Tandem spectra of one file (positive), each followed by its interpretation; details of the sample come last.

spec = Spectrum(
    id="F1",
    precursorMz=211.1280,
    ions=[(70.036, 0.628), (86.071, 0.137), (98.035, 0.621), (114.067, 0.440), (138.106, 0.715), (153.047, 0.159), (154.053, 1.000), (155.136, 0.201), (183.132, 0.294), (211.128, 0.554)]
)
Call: Precursor loses CO to 183.132. Low-mass fragments fit 98.035 C3H4N3O+, 86.071 C3H8N3+. Elutes at 3.6 min.

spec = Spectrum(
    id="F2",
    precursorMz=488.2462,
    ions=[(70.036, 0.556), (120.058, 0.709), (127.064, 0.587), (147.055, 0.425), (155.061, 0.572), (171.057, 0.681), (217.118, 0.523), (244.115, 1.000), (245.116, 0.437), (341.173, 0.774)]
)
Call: Unassigned. Elutes at 2.4 min.

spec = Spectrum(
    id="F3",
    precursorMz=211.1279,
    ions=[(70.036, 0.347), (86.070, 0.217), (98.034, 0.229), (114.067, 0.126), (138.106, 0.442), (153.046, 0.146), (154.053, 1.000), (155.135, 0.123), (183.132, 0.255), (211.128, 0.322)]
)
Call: Precursor loses CO to 183.132. Low-mass fragments fit 98.034 C3H4N3O+. Elutes at 2.6 min.

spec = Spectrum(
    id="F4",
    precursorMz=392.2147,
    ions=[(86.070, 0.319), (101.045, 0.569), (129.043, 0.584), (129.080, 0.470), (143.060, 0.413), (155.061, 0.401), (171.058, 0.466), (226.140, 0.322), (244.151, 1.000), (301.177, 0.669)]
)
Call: Low-mass fragments fit 143.060 C9H7N2+. Elutes at 2.3 min.

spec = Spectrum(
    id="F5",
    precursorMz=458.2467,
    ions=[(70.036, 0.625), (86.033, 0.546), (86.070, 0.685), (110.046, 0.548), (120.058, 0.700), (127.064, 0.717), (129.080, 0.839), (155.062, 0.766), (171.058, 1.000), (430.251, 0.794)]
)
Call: Precursor loses CO to 430.251. Elutes at 2.6 min.

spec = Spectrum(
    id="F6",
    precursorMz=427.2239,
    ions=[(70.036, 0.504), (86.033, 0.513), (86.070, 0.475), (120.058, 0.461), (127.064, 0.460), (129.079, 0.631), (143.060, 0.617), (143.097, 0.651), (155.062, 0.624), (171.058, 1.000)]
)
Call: Low-mass fragments fit 143.060 C9H7N2+. Elutes at 2.4 min.

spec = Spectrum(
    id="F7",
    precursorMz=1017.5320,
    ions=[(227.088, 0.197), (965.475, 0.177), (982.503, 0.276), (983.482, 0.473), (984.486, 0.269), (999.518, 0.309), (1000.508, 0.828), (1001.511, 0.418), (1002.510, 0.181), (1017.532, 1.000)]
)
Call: Precursor loses H2O to 999.518. Elutes at 3.9 min.

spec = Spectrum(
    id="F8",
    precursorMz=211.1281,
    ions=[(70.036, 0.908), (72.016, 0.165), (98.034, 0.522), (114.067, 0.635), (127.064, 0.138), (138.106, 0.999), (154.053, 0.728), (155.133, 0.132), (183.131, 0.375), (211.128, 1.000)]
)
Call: Low-mass fragments fit 98.034 C3H4N3O+. Elutes at 2.7 min.

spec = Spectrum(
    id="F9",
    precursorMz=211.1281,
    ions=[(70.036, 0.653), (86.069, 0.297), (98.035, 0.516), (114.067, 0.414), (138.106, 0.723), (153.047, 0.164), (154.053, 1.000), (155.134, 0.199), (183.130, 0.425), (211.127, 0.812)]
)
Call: Low-mass fragments fit 114.067 C4H8N3O+. Elutes at 3.5 min.

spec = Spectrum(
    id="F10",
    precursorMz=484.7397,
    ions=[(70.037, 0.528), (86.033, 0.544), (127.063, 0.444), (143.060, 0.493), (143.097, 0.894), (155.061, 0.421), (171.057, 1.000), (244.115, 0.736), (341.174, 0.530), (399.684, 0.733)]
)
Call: Low-mass fragments fit 143.060 C9H7N2+. Elutes at 2.3 min.

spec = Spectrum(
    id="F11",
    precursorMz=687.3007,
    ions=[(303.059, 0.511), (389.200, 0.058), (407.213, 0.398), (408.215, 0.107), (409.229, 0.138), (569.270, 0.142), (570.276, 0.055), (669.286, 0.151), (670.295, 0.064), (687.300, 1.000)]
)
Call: Ion formula probably C34H48NaO13+. This scan alone may not settle the call. Elutes at 4.0 min.

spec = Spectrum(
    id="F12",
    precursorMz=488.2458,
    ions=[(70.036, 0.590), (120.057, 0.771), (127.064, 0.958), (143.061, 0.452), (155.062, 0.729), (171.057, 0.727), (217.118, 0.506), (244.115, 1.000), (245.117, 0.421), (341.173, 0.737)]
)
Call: Low-mass fragments fit 143.061 C9H7N2+. Elutes at 2.5 min.

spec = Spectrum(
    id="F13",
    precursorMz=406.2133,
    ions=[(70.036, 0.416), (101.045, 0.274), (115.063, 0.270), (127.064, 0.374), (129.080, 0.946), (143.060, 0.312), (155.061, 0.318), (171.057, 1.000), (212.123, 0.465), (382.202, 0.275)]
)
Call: Low-mass fragments fit 143.060 C9H7N2+. Elutes at 2.2 min.

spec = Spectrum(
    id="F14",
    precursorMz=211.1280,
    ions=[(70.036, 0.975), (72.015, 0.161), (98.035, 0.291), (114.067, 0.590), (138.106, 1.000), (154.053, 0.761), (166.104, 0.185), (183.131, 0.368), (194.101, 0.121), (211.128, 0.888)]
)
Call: Precursor loses NH3 to 194.101. Low-mass fragments fit 98.035 C3H4N3O+. Elutes at 2.7 min.

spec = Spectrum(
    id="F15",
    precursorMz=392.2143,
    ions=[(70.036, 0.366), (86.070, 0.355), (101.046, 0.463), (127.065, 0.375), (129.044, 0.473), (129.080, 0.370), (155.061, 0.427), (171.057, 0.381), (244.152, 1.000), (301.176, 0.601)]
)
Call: Unknown. Elutes at 2.4 min.

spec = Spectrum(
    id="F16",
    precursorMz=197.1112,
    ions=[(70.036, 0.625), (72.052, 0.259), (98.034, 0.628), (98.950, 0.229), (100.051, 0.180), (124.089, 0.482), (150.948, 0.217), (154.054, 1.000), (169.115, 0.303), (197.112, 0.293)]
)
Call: Low-mass fragments fit 100.051 C3H6N3O+. Elutes at 3.6 min.

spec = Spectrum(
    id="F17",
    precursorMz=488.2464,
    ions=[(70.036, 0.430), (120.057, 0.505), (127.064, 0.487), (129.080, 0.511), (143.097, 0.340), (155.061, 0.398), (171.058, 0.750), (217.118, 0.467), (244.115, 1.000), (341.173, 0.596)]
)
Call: Low-mass fragments fit 155.061 C10H7N2+. Elutes at 2.2 min.

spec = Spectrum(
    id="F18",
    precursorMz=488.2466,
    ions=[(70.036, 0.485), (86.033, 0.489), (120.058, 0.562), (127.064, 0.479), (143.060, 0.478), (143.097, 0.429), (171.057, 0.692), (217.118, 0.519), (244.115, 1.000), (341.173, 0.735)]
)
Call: Low-mass fragments fit 143.060 C9H7N2+. Elutes at 2.3 min.

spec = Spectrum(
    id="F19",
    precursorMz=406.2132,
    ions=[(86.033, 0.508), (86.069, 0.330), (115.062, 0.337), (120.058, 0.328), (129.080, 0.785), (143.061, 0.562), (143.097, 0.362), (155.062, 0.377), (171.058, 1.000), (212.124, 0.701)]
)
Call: Low-mass fragments fit 143.061 C9H7N2+. Elutes at 2.2 min.

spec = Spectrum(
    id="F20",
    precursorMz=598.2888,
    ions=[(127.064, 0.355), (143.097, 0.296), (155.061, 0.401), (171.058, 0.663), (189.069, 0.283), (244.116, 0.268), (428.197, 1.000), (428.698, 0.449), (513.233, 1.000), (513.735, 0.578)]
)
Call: Low-mass fragments fit 155.061 C10H7N2+. Elutes at 2.3 min.

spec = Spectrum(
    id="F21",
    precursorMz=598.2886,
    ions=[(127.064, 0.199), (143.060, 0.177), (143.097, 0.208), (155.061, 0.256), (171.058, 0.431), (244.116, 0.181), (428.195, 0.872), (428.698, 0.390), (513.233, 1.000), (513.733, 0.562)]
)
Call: Low-mass fragments fit 155.061 C10H7N2+, 143.060 C9H7N2+. Elutes at 2.3 min.

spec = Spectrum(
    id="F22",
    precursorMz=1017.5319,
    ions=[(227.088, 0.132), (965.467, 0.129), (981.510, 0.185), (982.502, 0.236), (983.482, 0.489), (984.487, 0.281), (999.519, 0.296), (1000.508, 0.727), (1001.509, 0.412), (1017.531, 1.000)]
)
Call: Precursor loses H2O to 999.519, 2 H2O to 981.510. Elutes at 3.9 min.

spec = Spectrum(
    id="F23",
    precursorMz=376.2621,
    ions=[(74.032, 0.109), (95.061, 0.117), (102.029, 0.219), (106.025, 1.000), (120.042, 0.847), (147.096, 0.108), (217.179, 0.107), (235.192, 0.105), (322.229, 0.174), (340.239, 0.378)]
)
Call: Precursor loses 3 H2O to 322.229. Low-mass fragments fit 95.061 C5H7N2+. Elutes at 3.5 min.

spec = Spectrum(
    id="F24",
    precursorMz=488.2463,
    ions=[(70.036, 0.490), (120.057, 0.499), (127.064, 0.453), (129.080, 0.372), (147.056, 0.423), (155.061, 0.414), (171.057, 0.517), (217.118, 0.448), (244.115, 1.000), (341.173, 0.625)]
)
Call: Unknown. Elutes at 2.4 min.

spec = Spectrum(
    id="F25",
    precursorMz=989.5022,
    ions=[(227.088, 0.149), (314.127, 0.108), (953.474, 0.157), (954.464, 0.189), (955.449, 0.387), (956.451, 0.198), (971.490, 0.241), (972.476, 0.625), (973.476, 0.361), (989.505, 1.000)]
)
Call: Precursor loses NH3 to 972.476, H2O to 971.490, H2O + NH3 to 954.464. Elutes at 3.5 min.

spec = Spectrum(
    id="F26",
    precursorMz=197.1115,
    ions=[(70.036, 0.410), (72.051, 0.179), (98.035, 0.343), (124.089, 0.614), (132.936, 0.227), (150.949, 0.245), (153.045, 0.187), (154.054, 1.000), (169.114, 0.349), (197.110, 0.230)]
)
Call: No confident match or formula. Elutes at 2.1 min.

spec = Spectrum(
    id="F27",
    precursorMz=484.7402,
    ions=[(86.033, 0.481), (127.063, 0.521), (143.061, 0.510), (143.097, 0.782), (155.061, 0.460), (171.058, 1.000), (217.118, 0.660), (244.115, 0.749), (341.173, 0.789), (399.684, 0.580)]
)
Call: Low-mass fragments fit 143.061 C9H7N2+. Elutes at 2.2 min.

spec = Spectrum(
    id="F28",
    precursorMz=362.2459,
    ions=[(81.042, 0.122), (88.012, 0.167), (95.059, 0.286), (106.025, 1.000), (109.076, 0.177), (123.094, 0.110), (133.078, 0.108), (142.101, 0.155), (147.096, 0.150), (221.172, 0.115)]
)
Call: Low-mass fragments fit 109.076 C6H9N2+. Elutes at 3.5 min.

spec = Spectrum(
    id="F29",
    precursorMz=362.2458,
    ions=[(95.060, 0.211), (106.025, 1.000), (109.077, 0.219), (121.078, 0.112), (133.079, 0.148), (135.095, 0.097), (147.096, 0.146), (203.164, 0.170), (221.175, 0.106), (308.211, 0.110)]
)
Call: Low-mass fragments fit 95.060 C5H7N2+. Elutes at 3.4 min.

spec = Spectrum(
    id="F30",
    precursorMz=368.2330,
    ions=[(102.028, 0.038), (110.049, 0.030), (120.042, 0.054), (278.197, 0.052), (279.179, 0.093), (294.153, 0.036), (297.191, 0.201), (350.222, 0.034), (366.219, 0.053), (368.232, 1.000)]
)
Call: Precursor loses H2O to 350.222. Elutes at 3.7 min.

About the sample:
Species: Bacillus sp.
Instrument: impact HD
Preparation in this study: Cultures in TSB extracted by SPE Oasis HLB 96-well plate, eluted with 100% MeOH, resuspended in 80% MeOH with 1 uM amitriptyline. UPLC Kinetex C18 column, Bruker Maxis Impact Q-TOF, ESI positive mode.
Sample metadata: setting: human skin isolate; material: culture extract of skin isolate; extract: SPE HLB, 100% MeOH elution; medium: TSB
Project: Human Skin Microbiome Isolates
MassIVE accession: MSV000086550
